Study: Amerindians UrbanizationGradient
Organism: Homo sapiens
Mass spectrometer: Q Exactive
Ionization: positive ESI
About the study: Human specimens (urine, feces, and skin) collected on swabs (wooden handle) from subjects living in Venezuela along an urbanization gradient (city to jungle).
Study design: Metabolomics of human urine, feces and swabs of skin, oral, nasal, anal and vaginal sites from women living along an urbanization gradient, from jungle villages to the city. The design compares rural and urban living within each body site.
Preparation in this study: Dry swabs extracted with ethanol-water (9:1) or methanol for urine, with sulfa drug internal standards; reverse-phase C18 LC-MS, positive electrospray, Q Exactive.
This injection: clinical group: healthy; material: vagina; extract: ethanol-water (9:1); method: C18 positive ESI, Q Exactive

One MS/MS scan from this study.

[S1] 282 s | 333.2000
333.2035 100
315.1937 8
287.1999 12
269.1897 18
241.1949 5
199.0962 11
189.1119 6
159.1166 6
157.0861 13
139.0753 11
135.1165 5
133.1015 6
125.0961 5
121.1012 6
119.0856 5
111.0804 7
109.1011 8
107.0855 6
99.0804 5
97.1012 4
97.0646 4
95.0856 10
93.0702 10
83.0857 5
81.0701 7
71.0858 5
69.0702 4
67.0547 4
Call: By mass alone: 159.1166 C12H15+, 135.1165 C10H15+, 119.0856 C9H11+, 109.1011 C8H13+, 107.0855 C8H11+, 97.1012 C7H13+, 95.0856 C7H11+, 93.0702 C7H9+, 83.0857 C6H11+, 81.0701 C6H9+, 71.0858 C5H11+, 69.0702 C5H9+, 67.0547 C5H7+.
